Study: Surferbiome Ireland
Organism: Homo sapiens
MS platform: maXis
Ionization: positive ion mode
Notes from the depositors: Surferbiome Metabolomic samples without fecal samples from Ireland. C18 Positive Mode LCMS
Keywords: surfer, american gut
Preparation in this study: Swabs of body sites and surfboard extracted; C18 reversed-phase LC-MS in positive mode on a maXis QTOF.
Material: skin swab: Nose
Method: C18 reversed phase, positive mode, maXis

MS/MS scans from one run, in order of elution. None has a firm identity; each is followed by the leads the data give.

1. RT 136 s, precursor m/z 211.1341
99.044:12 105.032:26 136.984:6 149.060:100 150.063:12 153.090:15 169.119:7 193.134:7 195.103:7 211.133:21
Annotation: Best ion formula, uncertain: C12H19O3+. (p = 0.81).
Peak assignments: 99.044 = C5H7O2+ (C7H12O lost) | 149.060 = C9H9O2+ (C3H10O lost) | 153.090 = C9H13O2+ (C3H6O lost) | 195.103 = C11H15O3+ (CH4 lost) | 211.133 = C12H19O3+ precursor

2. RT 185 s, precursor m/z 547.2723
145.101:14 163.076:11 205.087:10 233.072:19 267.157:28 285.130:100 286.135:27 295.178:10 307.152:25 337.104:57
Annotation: Probably MG 9:1;O2, C12H22O6, as [2M+Na]+. This ion alone may not settle the call. (p = 0.71).
Peak assignments: 145.101 = C11H13+ | 163.076 = C10H11O2+ | 205.087 = C12H13O3+ | 285.130 = C12H22NaO6+ | 307.152 = C15H24NaO5+

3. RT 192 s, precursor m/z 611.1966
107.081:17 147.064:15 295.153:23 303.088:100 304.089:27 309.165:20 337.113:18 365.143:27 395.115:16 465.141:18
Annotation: Tentatively Hesperidin, COc1ccc(C2CC(=O)c3c(O)cc(OC4OC(COC5OC(C)C(O)C(O)C5O)C(O)C(O)C4O)cc3O2)cc1O or a related isomer (C28H34O15, [M+H]+). (p = 0.52).
Peak assignments: 295.153 = C16H23O5+ | 303.088 = C16H15O6+ | 309.165 = C24H21+ | 337.113 = C13H21O10+ | 365.143 = C15H25O10+ | 465.141 = C22H25O11+ (C6H10O4 lost)

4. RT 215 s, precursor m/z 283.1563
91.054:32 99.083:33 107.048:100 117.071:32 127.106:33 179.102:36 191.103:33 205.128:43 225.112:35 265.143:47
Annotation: Best ion formula, uncertain: C15H23O5+. A better scan would help confirm this. Some main peaks are unassigned, so the spectrum may be mixed.

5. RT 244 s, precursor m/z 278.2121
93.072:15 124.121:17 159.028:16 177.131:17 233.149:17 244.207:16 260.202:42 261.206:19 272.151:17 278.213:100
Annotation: C17H28NO2+; most likely C17H27NO2 as [M+H]+. No structure assigned. Some main peaks are unassigned, so the spectrum may be mixed.

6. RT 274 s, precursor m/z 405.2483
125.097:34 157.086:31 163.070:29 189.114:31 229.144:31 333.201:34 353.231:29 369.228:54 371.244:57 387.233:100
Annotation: Precursor loses 2 H2O to 369.228. Low-mass fragments fit 157.086 C8H13O3+, 125.097 C8H13O+. No confident formula. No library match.

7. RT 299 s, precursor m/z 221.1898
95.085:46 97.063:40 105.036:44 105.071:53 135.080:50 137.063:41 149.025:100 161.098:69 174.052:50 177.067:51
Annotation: Low-mass fragments fit 105.071 C8H9+, 95.085 C7H11+. No confident formula. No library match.

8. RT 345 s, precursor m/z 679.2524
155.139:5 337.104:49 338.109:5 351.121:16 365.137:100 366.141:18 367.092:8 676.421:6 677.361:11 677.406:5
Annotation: Best ion formula, uncertain: C38H40NaO10+. This ion alone may not settle the call. (p = 0.58).
Peak assignments: 337.104 = C18H18NaO5+ | 367.092 = C22H16NaO4+

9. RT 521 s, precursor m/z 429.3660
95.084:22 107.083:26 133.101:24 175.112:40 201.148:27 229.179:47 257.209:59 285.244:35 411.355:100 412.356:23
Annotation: Precursor loses H2O to 411.355. Low-mass fragments fit 133.101 C10H13+. No confident formula. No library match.

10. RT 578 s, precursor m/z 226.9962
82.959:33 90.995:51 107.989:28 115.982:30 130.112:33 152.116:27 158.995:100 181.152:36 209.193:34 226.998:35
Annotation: No confident formula. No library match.

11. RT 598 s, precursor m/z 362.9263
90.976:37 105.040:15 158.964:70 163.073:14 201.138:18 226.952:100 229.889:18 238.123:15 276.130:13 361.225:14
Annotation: Best ion formula, uncertain: C13H7Cl4N2O2+. Some main peaks are unassigned, so the spectrum may be mixed.
